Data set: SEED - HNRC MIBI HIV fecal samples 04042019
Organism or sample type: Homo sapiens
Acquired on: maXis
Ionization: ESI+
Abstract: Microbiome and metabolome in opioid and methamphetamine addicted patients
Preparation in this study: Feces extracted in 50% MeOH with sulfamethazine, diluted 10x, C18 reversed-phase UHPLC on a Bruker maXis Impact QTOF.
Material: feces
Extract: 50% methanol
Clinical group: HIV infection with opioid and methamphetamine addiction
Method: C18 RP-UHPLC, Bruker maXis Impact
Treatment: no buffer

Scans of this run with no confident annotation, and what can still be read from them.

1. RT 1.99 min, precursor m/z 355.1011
strong (>30%): 163.0376 [C9H7O3+ caffeoyl acylium]
medium (5-30%): 135.0417 [C8H7O2+ from *C=Cc1ccc(O)c(O)c1] 145.0255 164.0403
weak (<5%): 117.0284 146.0347
Result: Likely Chlorogenic Acid, O=C(C=Cc1ccc(O)c(O)c1)OC1CC(O)(C(=O)O)CC(O)C1O (C16H18O9, [M+H]+). Likely class: Cinnamic acids and derivatives. (p = 0.87).
Structure candidates for C16H18O9 [M+H]+, most likely first: Chlorogenic Acid, O=C(C=Cc1ccc(O)c(O)c1)OC1CC(O)(C(=O)O)CC(O)C1O (87%); Cryptochlorogenic acid, O=C(C=Cc1ccc(O)c(O)c1)OC1C(O)CC(O)(C(=O)O)CC1O (4%); none of these (9%)

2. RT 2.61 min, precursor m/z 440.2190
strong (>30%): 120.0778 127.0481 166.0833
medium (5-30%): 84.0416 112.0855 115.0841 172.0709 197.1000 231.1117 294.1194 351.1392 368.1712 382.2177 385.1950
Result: No confident formula. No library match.

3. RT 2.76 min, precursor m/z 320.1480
strong (>30%): 182.1161 [C10H16NO2+]
medium (5-30%): 82.0638 [C5H8N+] 108.0796 [C7H10N+] 110.0676 119.0477 [C8H7O+] 121.0269 [C7H5O2+] 150.0882 183.1197 320.1481 [C17H22NO5+ precursor]
weak (<5%): 93.0690 94.0633 [C6H8N+] 122.0951 [C8H12N+] 125.0581 [C7H9O2+] 184.1200
Result: [M+H]+ of C17H21NO5; a weak lead is COC(=O)C1C(OC(=O)c2cccc(O)c2)CC2CCC1N2C or something close to it. Likely class: Benzene and substituted derivatives. (p = 0.50).
Structure candidates for C17H21NO5 [M+H]+, most likely first: COC(=O)C1C(OC(=O)c2cccc(O)c2)CC2CCC1N2C (33%); COC(=O)C1C(OC(=O)c2ccc(O)cc2)CC2CCC1N2C (26%); none of these (41%)

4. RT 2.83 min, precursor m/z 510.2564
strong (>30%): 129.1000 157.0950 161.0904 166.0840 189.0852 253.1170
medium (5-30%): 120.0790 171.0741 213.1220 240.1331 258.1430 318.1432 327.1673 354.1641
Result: Small ions: 120.0790 C8H10N+. Often a marker: 120.0790 (phenylalanine immonium); isomers are possible. No confident formula. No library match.

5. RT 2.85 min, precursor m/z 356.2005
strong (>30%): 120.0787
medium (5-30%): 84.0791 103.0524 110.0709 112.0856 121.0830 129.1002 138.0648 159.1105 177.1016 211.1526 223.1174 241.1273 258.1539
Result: Small ions: 84.0791 C5H10N+. No confident formula. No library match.

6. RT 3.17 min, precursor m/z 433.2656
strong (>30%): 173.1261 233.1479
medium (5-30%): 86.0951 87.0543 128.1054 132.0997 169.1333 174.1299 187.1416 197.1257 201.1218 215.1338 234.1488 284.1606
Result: Small ions: 87.0543 C3H7N2O+, 86.0951 C5H12N+. Often a marker: 86.0951 (leucine or isoleucine immonium); isomers are possible. No confident formula. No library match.

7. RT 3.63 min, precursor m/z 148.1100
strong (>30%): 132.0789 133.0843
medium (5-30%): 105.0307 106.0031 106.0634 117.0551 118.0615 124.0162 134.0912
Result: Small ions: 132.0789 C9H10N+, 106.0634 C7H8N+. No confident formula. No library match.

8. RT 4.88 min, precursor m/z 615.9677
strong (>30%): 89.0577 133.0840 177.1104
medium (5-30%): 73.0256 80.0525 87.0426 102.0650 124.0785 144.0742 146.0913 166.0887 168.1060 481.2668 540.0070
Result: Small ions: 144.0742 C5H10N3O2+, 89.0577 C4H9O2+, 87.0426 C4H7O2+. Often a marker: 89.0577 (polyethylene glycol unit); isomers are possible. No confident formula. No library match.

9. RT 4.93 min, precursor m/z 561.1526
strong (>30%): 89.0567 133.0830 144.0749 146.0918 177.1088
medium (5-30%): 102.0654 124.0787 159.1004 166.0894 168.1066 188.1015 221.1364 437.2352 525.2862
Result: Small ions: 159.1004 C8H15O3+. No confident formula. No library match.

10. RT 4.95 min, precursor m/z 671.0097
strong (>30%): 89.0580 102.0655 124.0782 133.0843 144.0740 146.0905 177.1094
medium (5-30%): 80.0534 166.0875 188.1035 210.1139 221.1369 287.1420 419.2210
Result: Small ions: 89.0580 C4H9O2+. Often a marker: 89.0580 (polyethylene glycol unit); isomers are possible. No confident formula. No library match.

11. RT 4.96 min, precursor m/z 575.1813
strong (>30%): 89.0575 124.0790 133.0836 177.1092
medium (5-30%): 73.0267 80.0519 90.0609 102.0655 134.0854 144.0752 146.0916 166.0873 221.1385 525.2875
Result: Small ions: 73.0267 C3H5O2+. No confident formula. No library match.

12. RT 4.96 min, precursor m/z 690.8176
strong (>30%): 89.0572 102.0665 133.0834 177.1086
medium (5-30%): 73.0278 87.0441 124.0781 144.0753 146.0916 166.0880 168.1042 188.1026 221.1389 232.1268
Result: Small ions: 87.0441 C4H7O2+, 73.0278 C3H5O2+. No confident formula. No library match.

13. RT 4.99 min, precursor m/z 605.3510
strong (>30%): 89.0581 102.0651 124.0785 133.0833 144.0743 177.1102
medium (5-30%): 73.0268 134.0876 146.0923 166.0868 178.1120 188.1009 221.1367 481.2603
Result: Small ions: 144.0743 C5H10N3O2+, 89.0581 C4H9O2+, 73.0268 C3H5O2+. Often a marker: 89.0581 (polyethylene glycol unit); isomers are possible. No confident formula. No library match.
